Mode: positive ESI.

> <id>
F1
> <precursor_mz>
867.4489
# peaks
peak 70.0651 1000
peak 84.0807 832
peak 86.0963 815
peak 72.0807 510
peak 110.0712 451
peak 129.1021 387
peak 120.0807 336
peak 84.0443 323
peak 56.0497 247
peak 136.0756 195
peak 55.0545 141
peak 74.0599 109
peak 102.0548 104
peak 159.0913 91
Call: Small ions: 159.0913 C10H11N2+, 110.0712 C5H8N3+, 102.0548 C4H8NO2+, 86.0963 C5H12N+, 84.0807 C5H10N+, 84.0443 C4H6NO+, 74.0599 C3H8NO+, 72.0807 C4H10N+, 70.0651 C4H8N+, 56.0497 C3H6N+, 55.0545 C4H7+. RT 316 s.

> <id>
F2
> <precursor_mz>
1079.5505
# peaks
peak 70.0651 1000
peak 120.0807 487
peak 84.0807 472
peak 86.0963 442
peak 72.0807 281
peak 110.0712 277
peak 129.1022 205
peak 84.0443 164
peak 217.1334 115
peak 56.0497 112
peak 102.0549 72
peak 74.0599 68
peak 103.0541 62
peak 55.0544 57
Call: Small ions: 110.0712 C5H8N3+, 103.0541 C8H7+, 102.0549 C4H8NO2+, 86.0963 C5H12N+, 84.0807 C5H10N+, 84.0443 C4H6NO+, 74.0599 C3H8NO+, 72.0807 C4H10N+, 70.0651 C4H8N+, 56.0497 C3H6N+, 55.0544 C4H7+. RT 299 s.

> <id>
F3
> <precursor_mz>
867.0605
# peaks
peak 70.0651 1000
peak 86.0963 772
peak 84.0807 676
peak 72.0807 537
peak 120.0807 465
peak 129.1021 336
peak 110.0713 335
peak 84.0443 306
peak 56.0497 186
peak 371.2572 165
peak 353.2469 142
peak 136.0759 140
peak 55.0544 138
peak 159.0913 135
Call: Small ions: 159.0913 C10H11N2+, 110.0713 C5H8N3+, 86.0963 C5H12N+, 84.0807 C5H10N+, 84.0443 C4H6NO+, 72.0807 C4H10N+, 70.0651 C4H8N+, 56.0497 C3H6N+, 55.0544 C4H7+. RT 305 s.

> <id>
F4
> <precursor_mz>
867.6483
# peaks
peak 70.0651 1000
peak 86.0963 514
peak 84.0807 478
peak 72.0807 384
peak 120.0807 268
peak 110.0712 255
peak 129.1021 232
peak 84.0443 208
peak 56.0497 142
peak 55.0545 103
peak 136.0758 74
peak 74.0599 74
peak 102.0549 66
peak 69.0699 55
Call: Small ions: 110.0712 C5H8N3+, 102.0549 C4H8NO2+, 86.0963 C5H12N+, 84.0807 C5H10N+, 84.0443 C4H6NO+, 74.0599 C3H8NO+, 72.0807 C4H10N+, 70.0651 C4H8N+, 69.0699 C5H9+, 56.0497 C3H6N+, 55.0545 C4H7+. RT 310 s.

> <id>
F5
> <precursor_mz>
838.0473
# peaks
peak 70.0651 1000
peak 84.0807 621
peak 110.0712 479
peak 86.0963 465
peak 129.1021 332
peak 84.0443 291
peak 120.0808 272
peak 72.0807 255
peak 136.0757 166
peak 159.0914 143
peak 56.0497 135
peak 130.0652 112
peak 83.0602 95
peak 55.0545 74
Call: Small ions: 159.0914 C10H11N2+, 130.0652 C9H8N+, 110.0712 C5H8N3+, 86.0963 C5H12N+, 84.0807 C5H10N+, 84.0443 C4H6NO+, 83.0602 C4H7N2+, 72.0807 C4H10N+, 70.0651 C4H8N+, 56.0497 C3H6N+, 55.0545 C4H7+. RT 303 s.

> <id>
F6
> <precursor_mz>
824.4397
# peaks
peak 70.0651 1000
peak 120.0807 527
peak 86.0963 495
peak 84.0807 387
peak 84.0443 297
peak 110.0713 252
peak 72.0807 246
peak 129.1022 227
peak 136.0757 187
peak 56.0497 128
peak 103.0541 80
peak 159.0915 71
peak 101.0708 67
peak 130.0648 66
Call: Small ions: 159.0915 C10H11N2+, 130.0648 C9H8N+, 110.0713 C5H8N3+, 103.0541 C8H7+, 101.0708 C4H9N2O+, 86.0963 C5H12N+, 84.0807 C5H10N+, 84.0443 C4H6NO+, 72.0807 C4H10N+, 70.0651 C4H8N+, 56.0497 C3H6N+. RT 316 s.

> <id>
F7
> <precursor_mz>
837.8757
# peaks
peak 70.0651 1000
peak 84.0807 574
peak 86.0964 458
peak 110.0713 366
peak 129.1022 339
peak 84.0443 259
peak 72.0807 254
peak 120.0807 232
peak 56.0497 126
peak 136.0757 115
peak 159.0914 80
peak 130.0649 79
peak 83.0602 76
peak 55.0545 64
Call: Small ions: 159.0914 C10H11N2+, 130.0649 C9H8N+, 110.0713 C5H8N3+, 86.0964 C5H12N+, 84.0807 C5H10N+, 84.0443 C4H6NO+, 83.0602 C4H7N2+, 72.0807 C4H10N+, 70.0651 C4H8N+, 56.0497 C3H6N+, 55.0545 C4H7+. RT 310 s.

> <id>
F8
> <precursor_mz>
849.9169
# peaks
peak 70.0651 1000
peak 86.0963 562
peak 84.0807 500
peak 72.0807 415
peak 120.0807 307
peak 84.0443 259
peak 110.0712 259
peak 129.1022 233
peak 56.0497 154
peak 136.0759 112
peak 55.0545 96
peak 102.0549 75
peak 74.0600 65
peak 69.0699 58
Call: Small ions: 110.0712 C5H8N3+, 102.0549 C4H8NO2+, 86.0963 C5H12N+, 84.0807 C5H10N+, 84.0443 C4H6NO+, 74.0600 C3H8NO+, 72.0807 C4H10N+, 70.0651 C4H8N+, 69.0699 C5H9+, 56.0497 C3H6N+, 55.0545 C4H7+. RT 317 s.

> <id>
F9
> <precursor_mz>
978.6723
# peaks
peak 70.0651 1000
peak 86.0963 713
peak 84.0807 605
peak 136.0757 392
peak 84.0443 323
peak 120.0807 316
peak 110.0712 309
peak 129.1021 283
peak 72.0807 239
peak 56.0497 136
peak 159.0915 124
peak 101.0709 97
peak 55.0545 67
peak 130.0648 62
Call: Small ions: 159.0915 C10H11N2+, 130.0648 C9H8N+, 110.0712 C5H8N3+, 101.0709 C4H9N2O+, 86.0963 C5H12N+, 84.0807 C5H10N+, 84.0443 C4H6NO+, 72.0807 C4H10N+, 70.0651 C4H8N+, 56.0497 C3H6N+, 55.0545 C4H7+. RT 301 s.

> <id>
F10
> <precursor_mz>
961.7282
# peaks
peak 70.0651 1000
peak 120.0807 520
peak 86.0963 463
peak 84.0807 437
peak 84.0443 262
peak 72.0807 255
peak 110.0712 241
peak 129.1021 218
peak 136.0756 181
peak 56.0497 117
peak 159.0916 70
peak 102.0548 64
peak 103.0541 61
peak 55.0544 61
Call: Small ions: 159.0916 C10H11N2+, 110.0712 C5H8N3+, 103.0541 C8H7+, 102.0548 C4H8NO2+, 86.0963 C5H12N+, 84.0807 C5H10N+, 84.0443 C4H6NO+, 72.0807 C4H10N+, 70.0651 C4H8N+, 56.0497 C3H6N+, 55.0544 C4H7+. RT 318 s.

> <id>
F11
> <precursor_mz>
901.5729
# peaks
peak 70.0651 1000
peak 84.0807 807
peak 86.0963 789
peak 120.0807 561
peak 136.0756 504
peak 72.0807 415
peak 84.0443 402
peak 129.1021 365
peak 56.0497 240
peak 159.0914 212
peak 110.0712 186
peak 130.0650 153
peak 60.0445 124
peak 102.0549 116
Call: Small ions: 159.0914 C10H11N2+, 130.0650 C9H8N+, 110.0712 C5H8N3+, 102.0549 C4H8NO2+, 86.0963 C5H12N+, 84.0807 C5H10N+, 84.0443 C4H6NO+, 72.0807 C4H10N+, 70.0651 C4H8N+, 60.0445 C2H6NO+, 56.0497 C3H6N+. RT 299 s.

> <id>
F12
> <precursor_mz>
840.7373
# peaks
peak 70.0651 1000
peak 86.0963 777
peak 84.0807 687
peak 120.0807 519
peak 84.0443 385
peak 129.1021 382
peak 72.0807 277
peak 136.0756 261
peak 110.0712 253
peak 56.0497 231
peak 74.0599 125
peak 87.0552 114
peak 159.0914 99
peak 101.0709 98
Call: Small ions: 159.0914 C10H11N2+, 110.0712 C5H8N3+, 101.0709 C4H9N2O+, 87.0552 C3H7N2O+, 86.0963 C5H12N+, 84.0807 C5H10N+, 84.0443 C4H6NO+, 74.0599 C3H8NO+, 72.0807 C4H10N+, 70.0651 C4H8N+, 56.0497 C3H6N+. RT 316 s.

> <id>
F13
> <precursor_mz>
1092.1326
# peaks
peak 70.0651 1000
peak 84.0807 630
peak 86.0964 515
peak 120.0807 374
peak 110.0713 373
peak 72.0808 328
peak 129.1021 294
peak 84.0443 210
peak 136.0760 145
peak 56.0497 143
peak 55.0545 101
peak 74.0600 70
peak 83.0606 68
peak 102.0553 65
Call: Small ions: 110.0713 C5H8N3+, 102.0553 C4H8NO2+, 86.0964 C5H12N+, 84.0807 C5H10N+, 84.0443 C4H6NO+, 83.0606 C4H7N2+, 74.0600 C3H8NO+, 72.0808 C4H10N+, 70.0651 C4H8N+, 56.0497 C3H6N+, 55.0545 C4H7+. RT 317 s.

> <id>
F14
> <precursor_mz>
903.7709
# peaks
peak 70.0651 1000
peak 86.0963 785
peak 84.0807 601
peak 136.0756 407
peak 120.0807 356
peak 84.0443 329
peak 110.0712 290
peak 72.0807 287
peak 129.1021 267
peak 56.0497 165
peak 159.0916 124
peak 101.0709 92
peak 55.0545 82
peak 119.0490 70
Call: Small ions: 159.0916 C10H11N2+, 110.0712 C5H8N3+, 101.0709 C4H9N2O+, 86.0963 C5H12N+, 84.0807 C5H10N+, 84.0443 C4H6NO+, 72.0807 C4H10N+, 70.0651 C4H8N+, 56.0497 C3H6N+, 55.0545 C4H7+. RT 301 s.

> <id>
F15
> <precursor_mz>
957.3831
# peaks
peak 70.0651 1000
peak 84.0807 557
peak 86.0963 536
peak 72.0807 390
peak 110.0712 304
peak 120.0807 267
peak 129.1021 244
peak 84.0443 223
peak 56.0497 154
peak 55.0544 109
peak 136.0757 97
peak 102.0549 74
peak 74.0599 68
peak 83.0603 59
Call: Small ions: 110.0712 C5H8N3+, 102.0549 C4H8NO2+, 86.0963 C5H12N+, 84.0807 C5H10N+, 84.0443 C4H6NO+, 83.0603 C4H7N2+, 74.0599 C3H8NO+, 72.0807 C4H10N+, 70.0651 C4H8N+, 56.0497 C3H6N+, 55.0544 C4H7+. RT 310 s.

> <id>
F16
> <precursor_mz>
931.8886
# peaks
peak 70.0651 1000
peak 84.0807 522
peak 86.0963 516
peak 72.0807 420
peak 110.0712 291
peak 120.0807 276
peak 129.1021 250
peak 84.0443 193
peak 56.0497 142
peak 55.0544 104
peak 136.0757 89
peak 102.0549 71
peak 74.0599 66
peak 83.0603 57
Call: Small ions: 110.0712 C5H8N3+, 102.0549 C4H8NO2+, 86.0963 C5H12N+, 84.0807 C5H10N+, 84.0443 C4H6NO+, 83.0603 C4H7N2+, 74.0599 C3H8NO+, 72.0807 C4H10N+, 70.0651 C4H8N+, 56.0497 C3H6N+, 55.0544 C4H7+. RT 312 s.

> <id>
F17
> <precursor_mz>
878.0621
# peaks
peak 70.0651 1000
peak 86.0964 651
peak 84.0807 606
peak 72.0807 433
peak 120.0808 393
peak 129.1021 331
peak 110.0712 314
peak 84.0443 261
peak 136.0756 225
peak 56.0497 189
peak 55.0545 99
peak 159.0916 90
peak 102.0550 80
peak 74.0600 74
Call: Small ions: 159.0916 C10H11N2+, 110.0712 C5H8N3+, 102.0550 C4H8NO2+, 86.0964 C5H12N+, 84.0807 C5H10N+, 84.0443 C4H6NO+, 74.0600 C3H8NO+, 72.0807 C4H10N+, 70.0651 C4H8N+, 56.0497 C3H6N+, 55.0545 C4H7+. RT 313 s.

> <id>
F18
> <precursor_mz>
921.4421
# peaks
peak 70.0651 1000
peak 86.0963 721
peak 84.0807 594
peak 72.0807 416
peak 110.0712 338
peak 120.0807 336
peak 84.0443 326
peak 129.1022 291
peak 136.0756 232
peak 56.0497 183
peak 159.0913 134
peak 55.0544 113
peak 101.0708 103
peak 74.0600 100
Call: Small ions: 159.0913 C10H11N2+, 110.0712 C5H8N3+, 101.0708 C4H9N2O+, 86.0963 C5H12N+, 84.0807 C5H10N+, 84.0443 C4H6NO+, 74.0600 C3H8NO+, 72.0807 C4H10N+, 70.0651 C4H8N+, 56.0497 C3H6N+, 55.0544 C4H7+. RT 306 s.

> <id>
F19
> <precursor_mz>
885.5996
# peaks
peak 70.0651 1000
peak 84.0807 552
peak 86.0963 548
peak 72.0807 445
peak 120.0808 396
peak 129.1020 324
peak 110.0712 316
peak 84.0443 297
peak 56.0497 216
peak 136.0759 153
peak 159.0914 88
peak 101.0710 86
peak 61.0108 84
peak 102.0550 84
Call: Small ions: 159.0914 C10H11N2+, 110.0712 C5H8N3+, 102.0550 C4H8NO2+, 101.0710 C4H9N2O+, 86.0963 C5H12N+, 84.0807 C5H10N+, 84.0443 C4H6NO+, 72.0807 C4H10N+, 70.0651 C4H8N+, 56.0497 C3H6N+. RT 311 s.

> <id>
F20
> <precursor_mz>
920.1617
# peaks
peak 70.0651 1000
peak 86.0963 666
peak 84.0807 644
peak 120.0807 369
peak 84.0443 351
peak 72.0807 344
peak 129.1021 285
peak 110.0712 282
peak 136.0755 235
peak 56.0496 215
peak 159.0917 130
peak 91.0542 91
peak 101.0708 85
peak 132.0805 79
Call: Small ions: 159.0917 C10H11N2+, 132.0805 C9H10N+, 110.0712 C5H8N3+, 101.0708 C4H9N2O+, 91.0542 C7H7+, 86.0963 C5H12N+, 84.0807 C5H10N+, 84.0443 C4H6NO+, 72.0807 C4H10N+, 70.0651 C4H8N+, 56.0496 C3H6N+. RT 305 s.

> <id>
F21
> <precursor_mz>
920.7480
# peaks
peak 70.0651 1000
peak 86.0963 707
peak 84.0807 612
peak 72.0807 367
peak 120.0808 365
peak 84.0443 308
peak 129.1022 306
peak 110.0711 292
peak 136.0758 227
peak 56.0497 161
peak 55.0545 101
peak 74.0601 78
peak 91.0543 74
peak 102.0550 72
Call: Small ions: 110.0711 C5H8N3+, 102.0550 C4H8NO2+, 91.0543 C7H7+, 86.0963 C5H12N+, 84.0807 C5H10N+, 84.0443 C4H6NO+, 74.0601 C3H8NO+, 72.0807 C4H10N+, 70.0651 C4H8N+, 56.0497 C3H6N+, 55.0545 C4H7+. RT 314 s.

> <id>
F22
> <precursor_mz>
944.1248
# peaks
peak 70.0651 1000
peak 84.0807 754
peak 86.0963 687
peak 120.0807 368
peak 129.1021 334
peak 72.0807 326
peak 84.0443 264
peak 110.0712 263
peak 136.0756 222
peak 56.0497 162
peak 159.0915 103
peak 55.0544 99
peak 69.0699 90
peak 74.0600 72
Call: Small ions: 159.0915 C10H11N2+, 110.0712 C5H8N3+, 86.0963 C5H12N+, 84.0807 C5H10N+, 84.0443 C4H6NO+, 74.0600 C3H8NO+, 72.0807 C4H10N+, 70.0651 C4H8N+, 69.0699 C5H9+, 56.0497 C3H6N+, 55.0544 C4H7+. RT 296 s.

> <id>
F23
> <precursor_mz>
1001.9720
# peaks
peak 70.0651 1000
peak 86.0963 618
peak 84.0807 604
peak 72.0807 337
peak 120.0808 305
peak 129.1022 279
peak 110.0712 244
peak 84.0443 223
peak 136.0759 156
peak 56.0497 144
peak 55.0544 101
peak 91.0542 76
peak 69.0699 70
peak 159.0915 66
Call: Small ions: 159.0915 C10H11N2+, 110.0712 C5H8N3+, 91.0542 C7H7+, 86.0963 C5H12N+, 84.0807 C5H10N+, 84.0443 C4H6NO+, 72.0807 C4H10N+, 70.0651 C4H8N+, 69.0699 C5H9+, 56.0497 C3H6N+, 55.0544 C4H7+. RT 299 s.

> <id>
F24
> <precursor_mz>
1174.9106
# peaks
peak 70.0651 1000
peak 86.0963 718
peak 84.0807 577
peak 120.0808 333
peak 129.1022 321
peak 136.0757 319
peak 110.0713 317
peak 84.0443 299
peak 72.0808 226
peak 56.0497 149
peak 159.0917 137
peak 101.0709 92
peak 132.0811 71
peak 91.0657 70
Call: Small ions: 159.0917 C10H11N2+, 132.0811 C9H10N+, 110.0713 C5H8N3+, 101.0709 C4H9N2O+, 86.0963 C5H12N+, 84.0807 C5H10N+, 84.0443 C4H6NO+, 72.0808 C4H10N+, 70.0651 C4H8N+, 56.0497 C3H6N+. RT 305 s.

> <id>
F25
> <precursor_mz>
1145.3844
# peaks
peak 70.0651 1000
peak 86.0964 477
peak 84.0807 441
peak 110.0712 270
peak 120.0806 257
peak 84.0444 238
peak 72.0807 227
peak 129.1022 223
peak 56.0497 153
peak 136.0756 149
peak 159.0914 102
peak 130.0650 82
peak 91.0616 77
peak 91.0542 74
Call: Small ions: 159.0914 C10H11N2+, 130.0650 C9H8N+, 110.0712 C5H8N3+, 91.0542 C7H7+, 86.0964 C5H12N+, 84.0807 C5H10N+, 84.0444 C4H6NO+, 72.0807 C4H10N+, 70.0651 C4H8N+, 56.0497 C3H6N+. RT 305 s.

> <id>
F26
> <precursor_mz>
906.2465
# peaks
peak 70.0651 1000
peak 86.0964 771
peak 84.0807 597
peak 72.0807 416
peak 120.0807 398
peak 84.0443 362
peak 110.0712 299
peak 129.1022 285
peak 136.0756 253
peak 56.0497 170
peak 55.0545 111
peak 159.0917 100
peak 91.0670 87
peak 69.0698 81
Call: Small ions: 159.0917 C10H11N2+, 110.0712 C5H8N3+, 86.0964 C5H12N+, 84.0807 C5H10N+, 84.0443 C4H6NO+, 72.0807 C4H10N+, 70.0651 C4H8N+, 69.0698 C5H9+, 56.0497 C3H6N+, 55.0545 C4H7+. RT 313 s.

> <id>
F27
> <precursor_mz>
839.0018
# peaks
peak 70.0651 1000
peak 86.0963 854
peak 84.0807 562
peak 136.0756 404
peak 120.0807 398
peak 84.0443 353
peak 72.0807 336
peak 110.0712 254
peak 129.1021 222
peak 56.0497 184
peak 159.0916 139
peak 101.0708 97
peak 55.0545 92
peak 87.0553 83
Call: Small ions: 159.0916 C10H11N2+, 110.0712 C5H8N3+, 101.0708 C4H9N2O+, 87.0553 C3H7N2O+, 86.0963 C5H12N+, 84.0807 C5H10N+, 84.0443 C4H6NO+, 72.0807 C4H10N+, 70.0651 C4H8N+, 56.0497 C3H6N+, 55.0545 C4H7+. RT 301 s.

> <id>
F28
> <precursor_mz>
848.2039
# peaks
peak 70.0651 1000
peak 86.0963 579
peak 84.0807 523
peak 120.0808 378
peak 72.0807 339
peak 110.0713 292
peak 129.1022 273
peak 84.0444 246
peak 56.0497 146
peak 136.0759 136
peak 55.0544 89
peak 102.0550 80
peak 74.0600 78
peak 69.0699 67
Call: Small ions: 110.0713 C5H8N3+, 102.0550 C4H8NO2+, 86.0963 C5H12N+, 84.0807 C5H10N+, 84.0444 C4H6NO+, 74.0600 C3H8NO+, 72.0807 C4H10N+, 70.0651 C4H8N+, 69.0699 C5H9+, 56.0497 C3H6N+, 55.0544 C4H7+. RT 317 s.

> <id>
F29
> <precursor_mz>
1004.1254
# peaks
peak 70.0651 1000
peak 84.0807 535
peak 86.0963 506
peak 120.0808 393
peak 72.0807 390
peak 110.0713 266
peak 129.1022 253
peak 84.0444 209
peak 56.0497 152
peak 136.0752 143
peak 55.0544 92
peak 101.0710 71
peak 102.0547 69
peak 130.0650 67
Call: Small ions: 130.0650 C9H8N+, 110.0713 C5H8N3+, 102.0547 C4H8NO2+, 101.0710 C4H9N2O+, 86.0963 C5H12N+, 84.0807 C5H10N+, 84.0444 C4H6NO+, 72.0807 C4H10N+, 70.0651 C4H8N+, 56.0497 C3H6N+, 55.0544 C4H7+. RT 312 s.

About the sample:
Organism or sample type: Mus musculus
Mass spectrometer: Q Exactive
Genotype: Baat knockout
Material: liver
Extract: 70% methanol
Project: BAAT knockout mouse metabolome
Keywords: Mouse, bile acid, BAAT
